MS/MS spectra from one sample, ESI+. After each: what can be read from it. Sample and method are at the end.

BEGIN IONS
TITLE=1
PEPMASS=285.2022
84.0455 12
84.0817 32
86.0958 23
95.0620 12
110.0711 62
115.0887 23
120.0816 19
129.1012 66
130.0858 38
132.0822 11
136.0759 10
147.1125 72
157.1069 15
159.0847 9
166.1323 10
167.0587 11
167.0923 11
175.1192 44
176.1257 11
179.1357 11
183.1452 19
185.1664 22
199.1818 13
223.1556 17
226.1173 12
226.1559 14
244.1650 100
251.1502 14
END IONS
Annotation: Tentative composition C12H25N6O2+. The call may need more than this one scan. Retention time: 192 s.
Annotated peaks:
- 223.1556: C11H19N4O+
- 175.1192: C6H15N4O2+
- 167.0923: C7H11N4O+
- 147.1125: C6H15N2O2+
- 136.0759: C8H10NO+
- 130.0858: C6H12NO2+
- 120.0816: C8H10N+
- 110.0711: C5H8N3+
- 86.0958: C5H12N+
Structure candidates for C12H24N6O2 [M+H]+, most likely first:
- N=C(N)NCCCCNC(=O)C1CCCN1C(=O)CN (in silico) (14%)
- something else (86%)

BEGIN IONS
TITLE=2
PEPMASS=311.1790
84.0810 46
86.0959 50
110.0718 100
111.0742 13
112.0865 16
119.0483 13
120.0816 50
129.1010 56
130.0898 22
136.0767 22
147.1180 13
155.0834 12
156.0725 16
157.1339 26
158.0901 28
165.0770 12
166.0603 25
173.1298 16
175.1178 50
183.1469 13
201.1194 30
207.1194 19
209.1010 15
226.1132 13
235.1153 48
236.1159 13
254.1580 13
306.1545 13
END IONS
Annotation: Small ions: 157.1339 C8H17N2O+, 112.0865 C5H10N3+, 86.0959 C5H12N+, 84.0810 C5H10N+. Commonly read as 86.0959 (leucine or isoleucine immonium), 84.0810 (lysine or pipecolate immonium), though other structures fit. Retention time: 192 s.

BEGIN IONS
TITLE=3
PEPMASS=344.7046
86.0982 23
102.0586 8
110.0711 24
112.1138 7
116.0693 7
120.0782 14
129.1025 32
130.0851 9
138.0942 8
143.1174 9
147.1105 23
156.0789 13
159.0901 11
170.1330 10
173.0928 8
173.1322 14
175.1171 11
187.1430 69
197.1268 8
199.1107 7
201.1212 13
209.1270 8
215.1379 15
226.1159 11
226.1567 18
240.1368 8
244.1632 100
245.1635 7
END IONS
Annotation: Small ions: 129.1025 C6H13N2O+, 110.0711 C5H8N3+. Commonly read as 110.0711 (histidine immonium), though other structures fit. Retention time: 191 s.

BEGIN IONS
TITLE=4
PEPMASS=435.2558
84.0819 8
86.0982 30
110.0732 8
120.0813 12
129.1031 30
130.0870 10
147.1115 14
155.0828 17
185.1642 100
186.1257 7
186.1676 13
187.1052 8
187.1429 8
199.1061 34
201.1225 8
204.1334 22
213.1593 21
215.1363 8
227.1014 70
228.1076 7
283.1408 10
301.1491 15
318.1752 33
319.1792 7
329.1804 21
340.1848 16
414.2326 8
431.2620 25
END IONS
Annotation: Small ions: 120.0813 C8H10N+. Retention time: 195 s.

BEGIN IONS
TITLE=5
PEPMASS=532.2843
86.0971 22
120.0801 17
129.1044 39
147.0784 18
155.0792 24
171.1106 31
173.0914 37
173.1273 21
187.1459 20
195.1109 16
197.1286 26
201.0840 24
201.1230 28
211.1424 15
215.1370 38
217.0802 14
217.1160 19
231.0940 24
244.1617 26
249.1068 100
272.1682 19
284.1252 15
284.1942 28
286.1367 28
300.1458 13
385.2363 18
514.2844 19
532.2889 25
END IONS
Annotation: Small ions: 173.0914 C7H13N2O3+, 120.0801 C8H10N+, 86.0971 C5H12N+. Commonly read as 120.0801 (phenylalanine immonium), 86.0971 (leucine or isoleucine immonium), though other structures fit. Retention time: 192 s.

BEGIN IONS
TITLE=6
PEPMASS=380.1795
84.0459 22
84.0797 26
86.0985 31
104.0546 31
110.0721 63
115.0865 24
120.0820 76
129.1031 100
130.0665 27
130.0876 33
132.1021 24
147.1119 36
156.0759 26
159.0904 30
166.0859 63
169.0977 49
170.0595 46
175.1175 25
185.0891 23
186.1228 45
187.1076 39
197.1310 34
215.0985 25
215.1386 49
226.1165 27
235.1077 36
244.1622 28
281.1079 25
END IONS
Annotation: Tentative composition C18H26N3O6+. Retention time: 193 s.

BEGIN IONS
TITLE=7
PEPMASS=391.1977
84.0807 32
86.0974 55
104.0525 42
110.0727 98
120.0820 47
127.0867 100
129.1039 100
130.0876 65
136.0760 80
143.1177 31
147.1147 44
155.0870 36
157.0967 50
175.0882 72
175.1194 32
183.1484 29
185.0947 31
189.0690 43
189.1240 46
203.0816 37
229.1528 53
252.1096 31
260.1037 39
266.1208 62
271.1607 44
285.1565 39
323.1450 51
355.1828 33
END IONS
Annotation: Small ions: 143.1177 C7H15N2O+, 136.0760 C8H10NO+, 127.0867 C6H11N2O+, 84.0807 C5H10N+. Commonly read as 136.0760 (tyrosine immonium), 84.0807 (lysine or pipecolate immonium), though other structures fit. Retention time: 193 s.

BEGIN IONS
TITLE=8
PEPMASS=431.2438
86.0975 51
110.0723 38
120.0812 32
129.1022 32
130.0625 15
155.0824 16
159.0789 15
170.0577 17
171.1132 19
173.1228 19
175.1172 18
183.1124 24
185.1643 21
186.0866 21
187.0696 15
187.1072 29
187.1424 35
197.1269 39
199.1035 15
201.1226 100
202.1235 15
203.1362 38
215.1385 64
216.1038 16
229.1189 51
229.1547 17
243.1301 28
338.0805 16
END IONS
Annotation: Small ions: 129.1022 C6H13N2O+, 120.0812 C8H10N+. Commonly read as 120.0812 (phenylalanine immonium), though other structures fit. Retention time: 193 s.

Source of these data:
Organism or sample type: Mus musculus
Instrument: maXis 4G
Study design: Mice were gavaged with vehicle or bile acids (glycocholic, taurocholic, a mix of novel phenylalanocholic, leucocholic and tyrosocholic acids, and PLT). Feces, blood and gut and liver tissues were sampled to follow bile acid metabolism and distribution.
Run details: treatment: vehicle; extract: methanol-water (7:3); material: jejunum
Project: Bile acids gavage experiment
Repository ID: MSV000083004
